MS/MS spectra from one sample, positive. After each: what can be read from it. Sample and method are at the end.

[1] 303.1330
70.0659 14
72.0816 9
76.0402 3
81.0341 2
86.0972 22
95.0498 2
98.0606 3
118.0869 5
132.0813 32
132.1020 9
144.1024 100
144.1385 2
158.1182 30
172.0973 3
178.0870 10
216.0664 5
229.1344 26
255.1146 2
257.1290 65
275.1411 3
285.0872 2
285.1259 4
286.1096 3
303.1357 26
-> Best ion formula, uncertain: C16H19N2O4+. Eluted at 8.9 min.
Annotated peaks: 70.0659 = C4H8N+ | 72.0816 = C4H10N+ | 86.0972 = C5H12N+ | 118.0869 = C5H12NO2+ | 132.0813 = C9H10N+ | 132.1020 = C6H14NO2+ | 144.1024 = C7H14NO2+ | 178.0870 = C10H12NO2+ | 216.0664 = C12H10NO3+ | 229.1344 = C14H17N2O+ | 257.1290 = C15H17N2O2+ | 303.1357 = precursor

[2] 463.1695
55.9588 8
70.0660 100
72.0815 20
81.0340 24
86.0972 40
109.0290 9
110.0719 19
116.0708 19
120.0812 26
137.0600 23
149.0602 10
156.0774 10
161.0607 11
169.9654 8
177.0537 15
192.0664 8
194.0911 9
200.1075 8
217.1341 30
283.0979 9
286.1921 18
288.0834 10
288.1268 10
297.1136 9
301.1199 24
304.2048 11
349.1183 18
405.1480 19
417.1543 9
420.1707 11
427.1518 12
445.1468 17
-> By mass alone: 156.0774 C6H10N3O2+, 120.0812 C8H10N+, 116.0708 C5H10NO2+, 110.0719 C5H8N3+, 109.0290 C6H5O2+, 86.0972 C5H12N+, 81.0340 C5H5O+, 72.0815 C4H10N+, 70.0660 C4H8N+. Commonly read as 120.0812 (phenylalanine immonium), 110.0719 (histidine immonium), 86.0972 (leucine or isoleucine immonium), though other structures fit. Eluted at 8.9 min.

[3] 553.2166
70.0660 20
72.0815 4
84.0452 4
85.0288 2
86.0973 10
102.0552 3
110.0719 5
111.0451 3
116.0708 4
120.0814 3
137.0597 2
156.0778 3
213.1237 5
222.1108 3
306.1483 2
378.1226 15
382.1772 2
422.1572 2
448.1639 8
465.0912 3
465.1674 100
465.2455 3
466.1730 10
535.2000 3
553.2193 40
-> By mass alone: 110.0719 C5H8N3+, 86.0973 C5H12N+, 70.0660 C4H8N+. Commonly read as 70.0660 (proline immonium), though other structures fit. Eluted at 8.9 min.

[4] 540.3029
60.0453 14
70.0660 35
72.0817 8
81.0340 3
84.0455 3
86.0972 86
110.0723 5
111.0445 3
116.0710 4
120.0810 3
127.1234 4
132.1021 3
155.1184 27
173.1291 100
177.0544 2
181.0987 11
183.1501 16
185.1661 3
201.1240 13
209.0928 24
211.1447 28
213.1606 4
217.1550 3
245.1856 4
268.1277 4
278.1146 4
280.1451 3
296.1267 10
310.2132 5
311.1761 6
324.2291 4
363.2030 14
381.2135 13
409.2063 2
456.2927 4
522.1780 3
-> C25H42N5O8+; most likely C25H41N5O8 as [M+H]+. No structure assigned. Eluted at 8.9 min.
Annotated peaks: 60.0453 = C2H6NO+ | 70.0660 = C4H8N+ | 72.0817 = C4H10N+ | 86.0972 = C5H12N+ | 110.0723 = C5H8N3+ | 116.0710 = C5H10NO2+ | 127.1234 = C7H15N2+ | 155.1184 = C8H15N2O+ | 173.1291 = C8H17N2O2+ | 181.0987 = C9H13N2O2+ | 183.1501 = C10H19N2O+ | 201.1240 = C9H17N2O3+ | 209.0928 = C10H13N2O3+ | 211.1447 = C11H19N2O2+ | 278.1146 = C13H16N3O4+ | 310.2132 = C16H28N3O3+ | 324.2291 = C17H30N3O3+ | 363.2030 = C17H31O8+

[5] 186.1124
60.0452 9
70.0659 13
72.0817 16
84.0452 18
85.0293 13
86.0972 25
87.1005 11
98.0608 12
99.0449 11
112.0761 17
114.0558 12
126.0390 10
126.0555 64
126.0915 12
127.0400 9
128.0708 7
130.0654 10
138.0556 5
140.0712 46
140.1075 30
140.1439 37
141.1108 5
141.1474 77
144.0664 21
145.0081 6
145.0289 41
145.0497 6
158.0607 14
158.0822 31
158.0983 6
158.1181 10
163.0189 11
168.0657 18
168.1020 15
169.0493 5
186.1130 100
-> The ion is C9H16NO3+. Eluted at 8.9 min.
Annotated peaks: 60.0452 = C2H6NO+ | 70.0659 = C4H8N+ | 72.0817 = C4H10N+ | 84.0452 = C4H6NO+ | 85.0293 = C4H5O2+ | 86.0972 = C5H12N+ | 98.0608 = C5H8NO+ | 99.0449 = C5H7O2+ | 112.0761 = C6H10NO+ | 114.0558 = C5H8NO2+ | 126.0555 = C6H8NO2+ | 126.0915 = C7H12NO+ | 127.0400 = C6H7O3+ | 128.0708 = C6H10NO2+ | 138.0556 = C7H8NO2+ | 140.0712 = C7H10NO2+ | 140.1075 = C8H14NO+ | 144.0664 = C6H10NO3+ | 158.0822 = C7H12NO3+ | 158.1181 = C8H16NO2+ | 168.1020 = C9H14NO2+ | 186.1130 = precursor

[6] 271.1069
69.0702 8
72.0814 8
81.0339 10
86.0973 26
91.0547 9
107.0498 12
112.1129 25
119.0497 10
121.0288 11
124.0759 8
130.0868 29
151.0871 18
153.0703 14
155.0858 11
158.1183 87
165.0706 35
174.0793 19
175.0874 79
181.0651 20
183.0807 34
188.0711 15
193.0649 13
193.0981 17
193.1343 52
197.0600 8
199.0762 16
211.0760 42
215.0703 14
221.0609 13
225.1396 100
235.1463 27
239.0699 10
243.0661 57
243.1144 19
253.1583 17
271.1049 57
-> Mass differences fit CO to 243.1144. By mass alone: 158.1183 C8H16NO2+, 155.0858 C12H11+, 151.0871 C8H11N2O+, 130.0868 C6H12NO2+, 124.0759 C7H10NO+, 112.1129 C7H14N+, 107.0498 C7H7O+, 91.0547 C7H7+, 86.0973 C5H12N+, 81.0339 C5H5O+, 72.0814 C4H10N+, 69.0702 C5H9+. Commonly read as 86.0973 (leucine or isoleucine immonium), though other structures fit. Eluted at 8.9 min.

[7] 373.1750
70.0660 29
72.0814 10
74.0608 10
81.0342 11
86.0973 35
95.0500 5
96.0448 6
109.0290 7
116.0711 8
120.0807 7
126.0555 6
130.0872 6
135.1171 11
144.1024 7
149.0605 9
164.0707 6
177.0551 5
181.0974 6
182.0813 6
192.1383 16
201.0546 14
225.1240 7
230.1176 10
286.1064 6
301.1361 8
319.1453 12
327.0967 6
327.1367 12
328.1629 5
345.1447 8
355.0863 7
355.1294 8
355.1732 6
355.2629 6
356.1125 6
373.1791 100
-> Best ion formula, uncertain: C20H25N2O5+. A better scan would help confirm this. Eluted at 8.9 min.
Annotated peaks: 70.0660 = C4H8N+ | 72.0814 = C4H10N+ | 74.0608 = C3H8NO+ | 81.0342 = C5H5O+ | 86.0973 = C5H12N+ | 95.0500 = C6H7O+ | 96.0448 = C5H6NO+ | 109.0290 = C6H5O2+ | 116.0711 = C5H10NO2+ | 120.0807 = C8H10N+ | 126.0555 = C6H8NO2+ | 130.0872 = C6H12NO2+ | 135.1171 = C10H15+ | 144.1024 = C7H14NO2+ | 149.0605 = C9H9O2+ | 164.0707 = C9H10NO2+ | 177.0551 = C10H9O3+ | 181.0974 = C9H13N2O2+ | 182.0813 = C9H12NO3+ | 192.1383 = C12H18NO+ | 201.0546 = C12H9O3+ | 225.1240 = C11H17N2O3+ | 319.1453 = C20H19N2O2+ | 373.1791 = precursor

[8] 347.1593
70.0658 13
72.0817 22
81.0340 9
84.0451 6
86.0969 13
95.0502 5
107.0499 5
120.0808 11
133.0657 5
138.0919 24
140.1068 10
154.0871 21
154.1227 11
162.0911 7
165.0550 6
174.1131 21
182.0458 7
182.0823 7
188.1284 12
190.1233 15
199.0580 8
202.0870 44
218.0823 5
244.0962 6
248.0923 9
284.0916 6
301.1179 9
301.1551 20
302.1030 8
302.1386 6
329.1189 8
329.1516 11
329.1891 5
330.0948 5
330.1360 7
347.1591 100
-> Mass differences fit CH3NO to 302.1386, C2H7N to 302.1030, CH2O2 to 301.1551, C2H6O to 301.1179. By mass alone: 174.1131 C8H16NO3+, 154.0871 C8H12NO2+, 138.0919 C8H12NO+, 120.0808 C8H10N+, 107.0499 C7H7O+, 86.0969 C5H12N+, 84.0451 C4H6NO+, 81.0340 C5H5O+, 70.0658 C4H8N+. Commonly read as 120.0808 (phenylalanine immonium), 86.0969 (leucine or isoleucine immonium), 70.0658 (proline immonium), though other structures fit. Eluted at 8.9 min.

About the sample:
Source given for the study: cereal vinegar sediment (food)
Instrument: Q Exactive HF-X
Study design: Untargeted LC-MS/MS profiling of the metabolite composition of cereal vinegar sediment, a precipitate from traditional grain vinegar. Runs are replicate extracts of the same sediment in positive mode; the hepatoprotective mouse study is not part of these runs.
Extract: 80% methanol
Material: cereal vinegar sediment
Method: positive mode, HSS T3, Q Exactive HF-X
Dataset: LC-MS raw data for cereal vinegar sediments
